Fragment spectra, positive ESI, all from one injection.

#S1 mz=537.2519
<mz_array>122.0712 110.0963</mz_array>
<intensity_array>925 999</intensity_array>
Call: Tentative composition C22H42NaO13+. This ion alone may not settle the call. tR 8.8 min.

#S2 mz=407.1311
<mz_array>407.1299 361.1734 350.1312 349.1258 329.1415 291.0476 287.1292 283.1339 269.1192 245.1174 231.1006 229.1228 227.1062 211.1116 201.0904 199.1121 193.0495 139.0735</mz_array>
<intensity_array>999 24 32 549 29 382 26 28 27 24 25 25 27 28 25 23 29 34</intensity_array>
<ion>"precursor" "" "" "C16H22NaO7+" "" "C12H12NaO7+" "" "" "" "C15H17O3+" "C14H15O3+" "C15H17O2+" "C15H15O2+" "C15H15O+" "C13H13O2+" "C14H15O+" "C10H9O4+" "C6H12NaO2+"</ion>
Call: C18H24NaO9+; most likely C18H24O9 as [M+Na]+. No structure assigned. Likely class: Benzene and substituted derivatives. Confidence 0.89. tR 10.5 min.

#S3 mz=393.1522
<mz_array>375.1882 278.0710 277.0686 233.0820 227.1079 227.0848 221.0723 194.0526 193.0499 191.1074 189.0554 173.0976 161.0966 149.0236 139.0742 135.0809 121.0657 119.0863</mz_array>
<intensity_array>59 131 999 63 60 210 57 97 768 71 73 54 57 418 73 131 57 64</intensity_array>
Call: Low-mass fragments fit 135.0809 C9H11O+. Formula: undetermined. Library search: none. tR 10.1 min.

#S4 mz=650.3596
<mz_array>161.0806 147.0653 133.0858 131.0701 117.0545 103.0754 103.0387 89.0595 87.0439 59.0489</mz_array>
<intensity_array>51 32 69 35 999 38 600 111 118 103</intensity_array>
<ion>"C7H13O4+ (*CCOCCOCC(=O)OC)" "" "C6H13O3+" "" "C5H9O3+ (*CCOCC(=O)OC)" "" "C4H7O3+" "C4H9O2+" "C4H7O2+" "C3H7O+"</ion>
Call: [M+NH4]+ of C27H52O16, probably COC(=O)COCCOCCOCCOCCOCCOCCOCCOCCOCCOCCOCCOCC(=O)O. Likely class: Carboxylic acids and derivatives. Confidence 0.71. tR 8.6 min.
Candidates for C27H52O16 [M+NH4]+, with the chance of each: COC(=O)COCCOCCOCCOCCOCCOCCOCCOCCOCCOCCOCCOCC(=O)O 0.71; something else 0.29

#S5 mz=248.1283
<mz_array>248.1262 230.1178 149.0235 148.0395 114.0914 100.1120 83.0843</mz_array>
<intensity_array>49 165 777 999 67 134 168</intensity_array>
<ion>"precursor" "C14H16NO2+" "C8H5O3+ (*C(=O)c1ccccc1C(=O)O)" "C8H6NO2+" "C6H12NO+" "C6H14N+ (*NC1CCCCC1)" ""</ion>
Call: [M+H]+ of C14H17NO3, probably 2-(cyclohexylcarbamoyl)benzoic acid, O=C(O)c1ccccc1C(=O)NC1CCCCC1. Likely class: Benzene and substituted derivatives. Confidence 0.76. tR 9.3 min.
Candidates for C14H17NO3 [M+H]+, with the chance of each: 2-(cyclohexylcarbamoyl)benzoic acid, O=C(O)c1ccccc1C(=O)NC1CCCCC1 0.76; something else 0.24

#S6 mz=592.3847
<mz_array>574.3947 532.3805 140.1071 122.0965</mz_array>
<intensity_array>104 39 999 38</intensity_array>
<ion>"" "" "C8H14NO+" ""</ion>
Call: Tentative composition C33H54NO8+. This scan alone may not settle the call. Confidence 0.89. tR 9.7 min.

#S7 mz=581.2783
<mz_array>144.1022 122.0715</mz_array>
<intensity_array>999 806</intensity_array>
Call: Composition C24H46NaO14+; not identified further. This ion alone may not settle the call. tR 9.2 min.

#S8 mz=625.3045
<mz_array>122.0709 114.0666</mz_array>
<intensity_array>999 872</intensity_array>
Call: Tentatively COC(=O)COCCOCCOCCOCCOCCOCCOCCOCCOCCOCCOCC(=O)OC or a related isomer (C26H50O15, [M+Na]+). Likely class: Carboxylic acids and derivatives. This ion alone may not settle the call. Confidence 0.52. tR 9.5 min.

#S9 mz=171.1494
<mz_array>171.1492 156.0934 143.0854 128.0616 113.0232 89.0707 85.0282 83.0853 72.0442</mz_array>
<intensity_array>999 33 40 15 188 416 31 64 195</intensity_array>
<ion>"precursor" "" "" "" "" "C3H9N2O+" "" "C6H11+" "C3H6NO+"</ion>
Call: C9H19N2O+; most likely C9H18N2O as [M+H]+. No structure assigned. This scan alone may not settle the call. Confidence 0.92. tR 8.0 min.

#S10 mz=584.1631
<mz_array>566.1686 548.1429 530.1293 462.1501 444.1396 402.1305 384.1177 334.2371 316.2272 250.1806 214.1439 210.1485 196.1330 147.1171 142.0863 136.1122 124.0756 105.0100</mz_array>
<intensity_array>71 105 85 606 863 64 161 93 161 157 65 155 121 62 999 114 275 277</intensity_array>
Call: Neutral losses: 2 H2O to 548.1429. Low-mass fragments fit 147.1171 C11H15+, 142.0863 C7H12NO2+, 136.1122 C9H14N+, 124.0756 C7H10NO+. Formula: undetermined. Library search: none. tR 10.5 min.

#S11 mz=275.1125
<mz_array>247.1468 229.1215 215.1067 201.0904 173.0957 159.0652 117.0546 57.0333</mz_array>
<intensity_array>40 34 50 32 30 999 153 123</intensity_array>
<ion>"" "" "" "" "" "C7H11O4+" "C5H9O3+" "C3H5O+"</ion>
Call: Tentative composition C12H19O7+. Confidence 0.57. tR 9.4 min.
Candidates for C12H18O7 [M+H]+, with the chance of each: 2,3-diacetyloxypropyl 4-oxopentanoate, CC(=O)CCC(=O)OCC(COC(C)=O)OC(C)=O 0.09; CC(=O)CCC(=O)OC(COC(C)=O)COC(C)=O (in silico) 0.08; something else 0.83

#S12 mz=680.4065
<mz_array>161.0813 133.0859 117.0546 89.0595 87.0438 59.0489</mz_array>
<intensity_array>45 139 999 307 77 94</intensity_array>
<ion>"C7H13O4+" "C6H13O3+" "C5H9O3+" "C4H9O2+" "C4H7O2+" "C3H7O+"</ion>
Call: Tentatively COC(=O)COCCOCCOCCOCCOCCOCCOCCOCCOCCOCCOCCOCCOCCO (C29H58O16, [M+NH4]+). Likely class: Carboxylic acids and derivatives. Confidence 0.69. tR 8.6 min.
Candidates for C29H58O16 [M+NH4]+, with the chance of each: COC(=O)COCCOCCOCCOCCOCCOCCOCCOCCOCCOCCOCCOCCOCCO 0.69; O=C(O)CCOCCOCCOCCOCCOCCOCCOCCOCCOCCOCCOCCOCCOCCO 0.03; something else 0.28

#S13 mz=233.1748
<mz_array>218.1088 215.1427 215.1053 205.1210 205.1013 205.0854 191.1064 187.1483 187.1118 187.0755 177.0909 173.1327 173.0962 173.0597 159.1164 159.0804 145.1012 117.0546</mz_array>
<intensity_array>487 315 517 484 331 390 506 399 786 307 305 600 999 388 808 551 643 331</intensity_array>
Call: Low-mass fragments fit 117.0546 C5H9O3+. Formula: undetermined. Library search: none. tR 9.4 min.

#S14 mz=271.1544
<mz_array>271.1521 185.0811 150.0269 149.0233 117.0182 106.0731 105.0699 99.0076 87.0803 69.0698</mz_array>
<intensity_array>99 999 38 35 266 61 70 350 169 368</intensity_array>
<ion>"precursor" "C9H13O4+" "" "" "C4H5O4+" "" "C8H9+" "C4H3O3+" "C5H11O+" "C5H9+"</ion>
Call: Tentative composition C14H23O5+. Confidence 0.57. tR 9.9 min.

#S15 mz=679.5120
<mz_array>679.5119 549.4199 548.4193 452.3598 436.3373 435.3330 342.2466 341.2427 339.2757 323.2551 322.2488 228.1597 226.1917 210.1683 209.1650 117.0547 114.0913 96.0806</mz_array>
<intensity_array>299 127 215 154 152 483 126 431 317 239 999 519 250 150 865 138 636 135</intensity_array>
<ion>"precursor" "" "" "C24H46N5O3+" "" "C24H43N4O3+" "" "C18H33N2O4+" "C18H35N4O2+" "" "C18H32N3O2+" "C12H22NO3+" "C12H24N3O+" "" "C12H21N2O+" "C5H9O3+" "C6H12NO+" "C6H10N+"</ion>
Call: Tentative composition C36H67N6O6+. This scan alone may not settle the call. Confidence 0.79. tR 8.5 min.

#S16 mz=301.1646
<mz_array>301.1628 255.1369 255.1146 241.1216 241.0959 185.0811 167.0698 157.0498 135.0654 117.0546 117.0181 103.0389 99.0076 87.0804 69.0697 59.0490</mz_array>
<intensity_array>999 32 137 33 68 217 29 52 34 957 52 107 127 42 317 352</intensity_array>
<ion>"precursor" "" "" "" "" "C9H13O4+" "" "C7H9O4+" "" "C5H9O3+" "C4H5O4+" "C4H7O3+" "C4H3O3+" "C5H11O+" "C5H9+" "C3H7O+"</ion>
Call: Tentative composition C15H25O6+. This scan alone may not settle the call. Confidence 0.68. tR 9.0 min.

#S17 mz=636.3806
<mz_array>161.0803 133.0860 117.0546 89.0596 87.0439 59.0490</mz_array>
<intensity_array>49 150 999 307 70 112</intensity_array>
<ion>"C7H13O4+" "C6H13O3+ (*CCOCCOCCO)" "C5H9O3+" "C4H9O2+ (*CCOCCO)" "C4H7O2+" "C3H7O+"</ion>
Call: [M+NH4]+ of C27H54O15, probably COC(=O)COCCOCCOCCOCCOCCOCCOCCOCCOCCOCCOCCOCCO. Likely class: Carboxylic acids and derivatives. Confidence 0.74. tR 8.3 min.
Candidates for C27H54O15 [M+NH4]+, with the chance of each: COC(=O)COCCOCCOCCOCCOCCOCCOCCOCCOCCOCCOCCOCCO 0.74; O=C(O)CCOCCOCCOCCOCCOCCOCCOCCOCCOCCOCCOCCOCCO 0.06; something else 0.20

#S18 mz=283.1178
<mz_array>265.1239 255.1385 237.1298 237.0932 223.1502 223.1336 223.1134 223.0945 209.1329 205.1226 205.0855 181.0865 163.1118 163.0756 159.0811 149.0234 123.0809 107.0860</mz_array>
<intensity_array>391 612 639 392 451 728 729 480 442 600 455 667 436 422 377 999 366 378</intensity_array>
<ion>"" "" "" "" "" "" "" "" "" "C13H17O2+" "C12H13O3+" "C10H13O3+" "C11H15O+" "C10H11O2+" "C11H11O+" "C8H5O3+" "C8H11O+" "C8H11+"</ion>
Call: C14H19O6+; most likely C14H18O6 as [M+H]+. No structure assigned. This scan alone may not settle the call. Confidence 0.77. tR 9.5 min.
Candidates for C14H18O6 [M+H]+, with the chance of each: Bis(2-methoxyethyl) phthalate, COCCOC(=O)c1ccccc1C(=O)OCCOC 0.07; bis(3-hydroxypropyl) benzene-1,4-dicarboxylate, O=C(OCCCO)c1ccc(C(=O)OCCCO)cc1 0.04; something else 0.89

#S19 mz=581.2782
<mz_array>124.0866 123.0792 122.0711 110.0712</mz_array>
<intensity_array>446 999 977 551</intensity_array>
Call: C24H46NaO14+; most likely C24H46O14 as [M+Na]+. No structure assigned. Likely class: Carboxylic acids and derivatives. This ion alone may not settle the call. Confidence 0.81. tR 8.8 min.

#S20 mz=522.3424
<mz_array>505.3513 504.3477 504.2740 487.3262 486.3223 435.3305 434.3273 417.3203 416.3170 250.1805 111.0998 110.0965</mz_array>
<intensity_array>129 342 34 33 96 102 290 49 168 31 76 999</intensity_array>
<ion>"" "" "" "" "C29H44NO5+" "" "C26H44NO4+" "" "C26H42NO3+" "" "" "C7H12N+"</ion>
Call: C29H48NO7+; most likely C29H47NO7 as [M+H]+. No structure assigned. This scan alone may not settle the call. Confidence 0.75. tR 9.8 min.

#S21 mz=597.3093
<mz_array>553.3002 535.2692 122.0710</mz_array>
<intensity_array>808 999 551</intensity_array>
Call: Composition C25H50NaO14+; not identified further. This ion alone may not settle the call. tR 8.1 min.

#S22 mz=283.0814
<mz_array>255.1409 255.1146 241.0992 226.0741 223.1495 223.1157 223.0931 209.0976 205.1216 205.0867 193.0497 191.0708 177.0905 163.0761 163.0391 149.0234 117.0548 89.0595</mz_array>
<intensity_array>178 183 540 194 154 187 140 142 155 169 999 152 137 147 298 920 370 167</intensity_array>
<ion>"" "" "" "" "" "" "" "" "" "C12H13O3+" "C10H9O4+" "C11H11O3+" "C11H13O2+" "C10H11O2+" "C9H7O3+" "C8H5O3+" "C5H9O3+" "C4H9O2+"</ion>
Call: C13H15O7+; most likely C13H14O7 as [M+H]+. No structure assigned. Likely class: Benzene and substituted derivatives. Confidence 0.87. tR 9.0 min.

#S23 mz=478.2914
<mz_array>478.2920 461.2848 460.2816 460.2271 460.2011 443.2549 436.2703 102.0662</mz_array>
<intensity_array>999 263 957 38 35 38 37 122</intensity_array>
<ion>"precursor" "" "C25H38N3O5+" "" "" "" "" "C3H8N3O+"</ion>
Call: C25H40N3O6+; most likely C25H39N3O6 as [M+H]+. No structure assigned. Confidence 0.88. tR 8.5 min.

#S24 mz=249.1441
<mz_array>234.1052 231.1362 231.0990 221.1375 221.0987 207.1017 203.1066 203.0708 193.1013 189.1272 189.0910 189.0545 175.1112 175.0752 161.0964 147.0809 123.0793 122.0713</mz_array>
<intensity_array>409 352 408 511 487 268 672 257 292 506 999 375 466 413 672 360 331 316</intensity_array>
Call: Tentative composition C10H21N2O5+. This scan alone may not settle the call. tR 8.2 min.

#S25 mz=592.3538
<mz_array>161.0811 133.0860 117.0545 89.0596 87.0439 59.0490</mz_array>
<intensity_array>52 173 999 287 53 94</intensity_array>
<ion>"C7H13O4+" "C6H13O3+ (*CCOCCOCCO)" "C5H9O3+" "C4H9O2+ (*CCOCCO)" "C4H7O2+" "C3H7O+"</ion>
Call: [M+NH4]+ of C25H50O14, probably COC(=O)COCCOCCOCCOCCOCCOCCOCCOCCOCCOCCOCCO. Likely class: Carboxylic acids and derivatives. Confidence 0.73. tR 8.1 min.
Candidates for C25H50O14 [M+NH4]+, with the chance of each: COC(=O)COCCOCCOCCOCCOCCOCCOCCOCCOCCOCCOCCO 0.73; something else 0.27

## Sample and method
Source given for the study: environmental samples
MS platform: Q Exactive
Study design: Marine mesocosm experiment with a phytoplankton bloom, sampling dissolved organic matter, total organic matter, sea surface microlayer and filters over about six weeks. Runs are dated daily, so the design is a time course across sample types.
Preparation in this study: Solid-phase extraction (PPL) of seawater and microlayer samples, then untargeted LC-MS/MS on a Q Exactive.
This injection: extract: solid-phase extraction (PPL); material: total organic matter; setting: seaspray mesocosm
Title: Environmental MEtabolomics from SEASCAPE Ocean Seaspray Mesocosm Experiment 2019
